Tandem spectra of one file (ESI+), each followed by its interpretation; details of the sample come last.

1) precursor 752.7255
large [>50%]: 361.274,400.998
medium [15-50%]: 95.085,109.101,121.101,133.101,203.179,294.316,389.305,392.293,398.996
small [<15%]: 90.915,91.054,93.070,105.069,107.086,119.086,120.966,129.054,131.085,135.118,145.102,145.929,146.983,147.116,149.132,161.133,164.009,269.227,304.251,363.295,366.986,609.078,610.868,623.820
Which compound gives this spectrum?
Ion formula probably C51H94NO2+. A better scan would help confirm this. RT = 4543 s

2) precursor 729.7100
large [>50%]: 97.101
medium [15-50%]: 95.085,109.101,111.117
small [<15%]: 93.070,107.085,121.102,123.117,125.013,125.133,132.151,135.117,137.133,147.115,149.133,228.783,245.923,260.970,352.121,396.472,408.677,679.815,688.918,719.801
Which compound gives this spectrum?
Ion formula probably C49H93O3+. A better scan would help confirm this. Confidence 0.75. RT = 4513 s.
Peaks:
  95.085: C7H11+
  97.101: C7H13+
  107.085: C8H11+
  109.101: C8H13+
  111.117: C8H15+
  121.102: C9H13+
  123.117: C9H15+
  125.133: C9H17+
  135.117: C10H15+
  137.133: C10H17+
  149.133: C11H17+

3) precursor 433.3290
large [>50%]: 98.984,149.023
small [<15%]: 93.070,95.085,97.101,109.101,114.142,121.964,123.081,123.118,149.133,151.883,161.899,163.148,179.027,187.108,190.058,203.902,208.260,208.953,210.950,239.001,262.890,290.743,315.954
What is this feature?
Ion formula probably C27H45O4+. RT = 4566 s

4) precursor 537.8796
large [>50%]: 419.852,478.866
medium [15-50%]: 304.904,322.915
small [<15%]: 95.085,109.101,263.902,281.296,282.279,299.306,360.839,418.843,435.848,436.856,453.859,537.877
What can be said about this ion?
Reads as inorganic or metal-containing ion. Confidence 0.80. RT = 4583 s

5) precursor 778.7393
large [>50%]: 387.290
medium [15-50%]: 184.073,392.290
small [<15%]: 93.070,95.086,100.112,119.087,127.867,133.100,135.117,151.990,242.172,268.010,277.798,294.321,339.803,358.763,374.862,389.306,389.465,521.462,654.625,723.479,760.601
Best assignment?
Low-mass fragments fit 135.117 C10H15+, 133.100 C10H13+, 119.087 C9H11+, 100.112 C6H14N+, 95.086 C7H11+, 93.070 C7H9+. No confident formula. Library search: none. RT = 4540 s

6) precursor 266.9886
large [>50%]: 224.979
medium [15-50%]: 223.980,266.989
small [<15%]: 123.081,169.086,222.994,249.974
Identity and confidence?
Reads as inorganic or metal-containing ion. Confidence 0.80. RT = 4547 s

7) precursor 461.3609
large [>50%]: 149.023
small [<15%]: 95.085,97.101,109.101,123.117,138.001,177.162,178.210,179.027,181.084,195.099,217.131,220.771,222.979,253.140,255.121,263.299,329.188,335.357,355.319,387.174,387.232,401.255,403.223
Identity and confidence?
Ion formula probably C29H49O4+. A better scan would help confirm this. Confidence 0.71. RT = 4588 s.
Peaks:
  109.101: C8H13+
  123.117: C9H15+
  149.023: C8H5O3+

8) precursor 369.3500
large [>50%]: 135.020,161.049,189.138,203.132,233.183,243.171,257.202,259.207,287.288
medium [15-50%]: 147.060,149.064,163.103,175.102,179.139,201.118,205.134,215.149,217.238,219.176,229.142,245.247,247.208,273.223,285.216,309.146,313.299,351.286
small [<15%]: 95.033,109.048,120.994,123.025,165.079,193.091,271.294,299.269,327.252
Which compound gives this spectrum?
The ion is C27H45+. A better scan would help confirm this. Much of the strong signal is not assigned to this ion. RT = 4538 s

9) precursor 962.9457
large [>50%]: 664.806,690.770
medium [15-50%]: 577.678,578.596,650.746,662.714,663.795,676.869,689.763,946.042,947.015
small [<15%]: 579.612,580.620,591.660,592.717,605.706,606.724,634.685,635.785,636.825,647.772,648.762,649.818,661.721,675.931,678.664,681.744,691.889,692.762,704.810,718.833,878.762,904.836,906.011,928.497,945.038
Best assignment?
Ion formula probably C62H124NO5+. A better scan would help confirm this. RT = 4497 s

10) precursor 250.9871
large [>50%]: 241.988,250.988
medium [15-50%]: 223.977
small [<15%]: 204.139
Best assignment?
Reads as inorganic or metal-containing ion. Confidence 0.80. RT = 4558 s

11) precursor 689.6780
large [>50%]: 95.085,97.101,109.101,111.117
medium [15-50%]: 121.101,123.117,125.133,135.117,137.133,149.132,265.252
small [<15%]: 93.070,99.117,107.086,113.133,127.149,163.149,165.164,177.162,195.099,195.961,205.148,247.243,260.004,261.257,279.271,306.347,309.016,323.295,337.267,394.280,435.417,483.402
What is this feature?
Ranked ion formulas (unconfirmed): C46H89O3+ (97% of fragment height). Top candidate: [M+H]+ of C46H88O3. If C46H89O3+: assigned ions: 323.295 C21H39O2+, 265.252 C18H33O+, 261.257 C19H33+, 247.243 C18H31+, 165.164 C12H21+, 163.149 C12H19+, 149.132 C11H17+, 137.133 C10H17+, 135.117 C10H15+, 127.149 C9H19+, 125.133 C9H17+, 123.117 C9H15+, 121.101 C9H13+, 113.133 C8H17+, 111.117 C8H15+, 109.101 C8H13+, 107.086 C8H11+, 99.117 C7H15+, 97.101 C7H13+, 95.085 C7H11+, 93.070 C7H9+. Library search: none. RT = 4501 s

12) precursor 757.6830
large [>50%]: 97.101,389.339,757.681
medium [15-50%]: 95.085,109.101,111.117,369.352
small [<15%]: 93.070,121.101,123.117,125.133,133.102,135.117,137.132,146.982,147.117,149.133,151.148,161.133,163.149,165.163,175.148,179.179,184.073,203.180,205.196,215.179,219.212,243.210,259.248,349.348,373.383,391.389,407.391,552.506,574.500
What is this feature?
Probably CE 24:1, C51H90O2, as [M+Na]+. Confidence 0.71. RT = 4546 s.
Peaks:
  95.085: C7H11+
  97.101: C7H13+
  109.101: C8H13+
  111.117: C8H15+
  121.101: C9H13+
  123.117: C9H15+
  125.133: C9H17+
  135.117: C10H15+
  137.132: C10H17+
  147.117: C11H15+
  149.133: C11H17+
  151.148: C11H19+
  161.133: C12H17+
  175.148: C13H19+
  219.212: C16H27+
  349.348: C24H45O+
  369.352: C27H45+
  389.339: C24H46NaO2+
  757.681: precursor

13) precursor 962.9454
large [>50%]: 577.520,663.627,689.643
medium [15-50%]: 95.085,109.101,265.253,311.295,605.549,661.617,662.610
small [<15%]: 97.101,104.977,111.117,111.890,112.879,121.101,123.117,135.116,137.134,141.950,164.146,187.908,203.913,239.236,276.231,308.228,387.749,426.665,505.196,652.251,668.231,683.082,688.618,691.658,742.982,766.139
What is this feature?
Ion formula probably C62H124NO5+. RT = 4512 s.
Peaks:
  95.085: C7H11+
  97.101: C7H13+
  109.101: C8H13+
  111.117: C8H15+
  121.101: C9H13+
  123.117: C9H15+
  135.116: C10H15+
  239.236: C16H31O+
  265.253: C18H33O+
  311.295: C20H39O2+
  663.627: C43H83O4+
  691.658: C45H87O4+

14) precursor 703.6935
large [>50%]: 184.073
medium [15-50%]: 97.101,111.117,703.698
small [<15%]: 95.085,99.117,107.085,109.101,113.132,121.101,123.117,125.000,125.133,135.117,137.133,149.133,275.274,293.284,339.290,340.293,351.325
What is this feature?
Low-mass fragments fit 135.117 C10H15+, 125.133 C9H17+, 123.117 C9H15+, 121.101 C9H13+, 111.117 C8H15+, 109.101 C8H13+, 97.101 C7H13+, 95.085 C7H11+. No confident formula. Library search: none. RT = 4515 s

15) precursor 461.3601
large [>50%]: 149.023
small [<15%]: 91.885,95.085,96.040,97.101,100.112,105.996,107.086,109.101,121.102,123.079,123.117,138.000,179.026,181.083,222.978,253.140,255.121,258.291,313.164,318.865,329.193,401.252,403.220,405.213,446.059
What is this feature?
C29H49O4+; most likely C29H48O4 as [M+H]+. No structure assigned. Likely class: Benzene and substituted derivatives. Confidence 0.74. RT = 4529 s.
Structure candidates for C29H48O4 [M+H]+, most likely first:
  1-O-decyl 2-O-undecyl benzene-1,2-dicarboxylate, CCCCCCCCCCCOC(=O)c1ccccc1C(=O)OCCCCCCCCCC, p=13%
  2-henicosoxycarbonylbenzoic acid, CCCCCCCCCCCCCCCCCCCCCOC(=O)c1ccccc1C(=O)O, p=7%
  something else, p=80%
Peaks:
  95.085: C7H11+
  97.101: C7H13+
  109.101: C8H13+
  123.117: C9H15+
  149.023: C8H5O3+

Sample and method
Organism: Homo sapiens
Acquired on: LTQ Orbitrap Velos
Study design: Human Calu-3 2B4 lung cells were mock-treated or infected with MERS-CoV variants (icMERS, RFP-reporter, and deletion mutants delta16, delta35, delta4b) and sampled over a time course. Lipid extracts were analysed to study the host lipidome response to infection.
Method: lipidomics, positive mode
Material: Calu-3 2B4 cells
Time: 0 hours
Treatment: mock infection
Project: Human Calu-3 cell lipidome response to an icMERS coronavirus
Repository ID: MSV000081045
